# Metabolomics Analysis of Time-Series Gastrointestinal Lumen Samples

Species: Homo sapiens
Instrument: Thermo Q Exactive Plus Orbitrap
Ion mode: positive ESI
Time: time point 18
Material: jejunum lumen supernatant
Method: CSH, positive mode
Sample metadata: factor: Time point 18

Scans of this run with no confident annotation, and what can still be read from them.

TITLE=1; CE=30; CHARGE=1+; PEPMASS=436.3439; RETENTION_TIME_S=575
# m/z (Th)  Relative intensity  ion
71.0857  0.18  C5H11+
149.0239  1.00  C8H5O3+
167.0345  0.22  C8H7O4+
279.1596  0.02
//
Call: Ion C26H46NO4+, likely [M+NH4]+ of C26H42O4; structure open. Likely class: Benzene and substituted derivatives.
Ranked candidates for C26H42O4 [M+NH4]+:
  Dinonyl phthalate, CCCCCCCCCOC(=O)c1ccccc1C(=O)OCCCCCCCCC 11%
  Octyl decyl phthalate, CCCCCCCCCCOC(=O)c1ccccc1C(=O)OCCCCCCCC 5%
  1-O-heptyl 2-O-undecyl benzene-1,2-dicarboxylate, CCCCCCCCCCCOC(=O)c1ccccc1C(=O)OCCCCCCC 4%
  bis(2-ethylheptyl) benzene-1,2-dicarboxylate, CCCCCC(CC)COC(=O)c1ccccc1C(=O)OCC(CC)CCCCC 3%
  something else 77%

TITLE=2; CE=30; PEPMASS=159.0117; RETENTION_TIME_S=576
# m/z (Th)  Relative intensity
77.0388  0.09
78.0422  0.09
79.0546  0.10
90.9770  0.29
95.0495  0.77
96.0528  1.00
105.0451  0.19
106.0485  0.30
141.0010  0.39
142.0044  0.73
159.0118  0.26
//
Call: Composition C6H7O3S+; not identified further. Much of the strong signal is not assigned to this ion. The spectrum may be mixed.

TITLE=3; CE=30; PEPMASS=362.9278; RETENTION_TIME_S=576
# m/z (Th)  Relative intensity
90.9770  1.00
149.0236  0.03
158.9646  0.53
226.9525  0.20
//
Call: Probably not a sample metabolite as such: salt cluster ion, C5H5O10Na6+.

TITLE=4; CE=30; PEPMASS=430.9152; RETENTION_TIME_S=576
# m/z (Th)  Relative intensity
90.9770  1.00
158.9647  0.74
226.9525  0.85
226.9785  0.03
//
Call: Probably not a sample metabolite as such: salt cluster ion, C6H6O12Na7+.

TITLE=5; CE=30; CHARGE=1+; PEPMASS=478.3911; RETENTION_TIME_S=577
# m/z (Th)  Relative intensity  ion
71.0858  0.03
88.1124  1.00  C5H14N+
//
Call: Best ion formula, uncertain: C29H52NO4+.

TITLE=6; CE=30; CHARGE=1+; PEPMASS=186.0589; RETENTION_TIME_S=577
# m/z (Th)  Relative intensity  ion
84.9601  0.01
93.0576  0.01  C6H7N+•
106.0656  0.06  C7H8N+
168.0481  0.02  C8H10NOS+
186.0589  1.00  C8H12NO2S+ precursor
//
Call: Best ion formula, uncertain: C8H12NO2S+. The call may need more than this one scan.

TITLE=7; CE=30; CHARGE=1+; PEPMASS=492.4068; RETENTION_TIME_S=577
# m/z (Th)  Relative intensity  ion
85.1015  0.09  C6H13+
102.1281  1.00
//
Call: Best ion formula, uncertain: C30H54NO4+.

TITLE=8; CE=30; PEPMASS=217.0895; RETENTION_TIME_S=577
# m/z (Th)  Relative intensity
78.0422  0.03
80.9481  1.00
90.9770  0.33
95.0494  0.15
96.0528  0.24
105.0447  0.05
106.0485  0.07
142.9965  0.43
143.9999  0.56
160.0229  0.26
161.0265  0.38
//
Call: Losses from the precursor: C4H8 to 161.0265. Small ions: 95.0494 C6H7O+. No formula scored well. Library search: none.

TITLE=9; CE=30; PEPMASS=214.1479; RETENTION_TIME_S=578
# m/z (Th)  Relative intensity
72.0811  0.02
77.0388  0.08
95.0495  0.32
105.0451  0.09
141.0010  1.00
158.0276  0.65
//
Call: No formula scored well. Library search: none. The spectrum may be mixed.

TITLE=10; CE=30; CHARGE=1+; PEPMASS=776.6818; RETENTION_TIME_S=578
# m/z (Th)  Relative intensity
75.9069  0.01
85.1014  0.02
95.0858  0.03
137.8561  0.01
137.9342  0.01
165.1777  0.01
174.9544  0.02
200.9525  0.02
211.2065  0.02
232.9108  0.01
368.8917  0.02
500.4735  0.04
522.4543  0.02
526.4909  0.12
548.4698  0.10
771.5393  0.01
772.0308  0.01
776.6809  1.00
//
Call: Small ions: 95.0858 C7H11+, 85.1014 C6H13+. No formula scored well. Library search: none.

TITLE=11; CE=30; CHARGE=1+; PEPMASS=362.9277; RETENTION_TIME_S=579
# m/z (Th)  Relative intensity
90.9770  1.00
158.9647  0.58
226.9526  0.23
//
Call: Reads as inorganic or metal-containing ion.

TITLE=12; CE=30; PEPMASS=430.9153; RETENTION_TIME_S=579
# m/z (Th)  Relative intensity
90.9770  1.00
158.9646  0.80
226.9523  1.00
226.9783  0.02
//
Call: Probably not a sample metabolite as such: salt cluster ion, C6H6O12Na7+.

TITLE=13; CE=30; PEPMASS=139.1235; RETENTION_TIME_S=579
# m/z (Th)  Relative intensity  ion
83.0606  0.05  C4H7N2+
96.0685  0.02
109.0764  0.01  C6H9N2+
110.0845  0.08
139.1235  1.00  C8H15N2+ precursor
//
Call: Composition C8H15N2+; not identified further.
Ranked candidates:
  C4mim, CCCCn1cc[n+](C)c1 as [M]+ 20%
  5-butan-2-yl-2-methyl-1H-imidazole, CCC(C)c1cnc(C)[nH]1 as [M+H]+ 9%
  5-butan-2-yl-1-methylimidazole, CCC(C)c1cncn1C as [M+H]+ 5%
  something else 66%

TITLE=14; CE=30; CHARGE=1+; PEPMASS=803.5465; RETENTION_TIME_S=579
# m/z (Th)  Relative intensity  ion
301.1420  0.10  C16H22NaO4+
413.2676  1.00  C24H38NaO4+
//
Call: Best ion formula, uncertain: C48H76NaO8+. Likely class: Steroids and steroid derivatives.

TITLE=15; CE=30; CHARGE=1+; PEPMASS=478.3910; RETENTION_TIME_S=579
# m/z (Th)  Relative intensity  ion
71.0857  0.03
88.1124  1.00  C5H14N+
//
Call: Best ion formula, uncertain: C29H52NO4+.
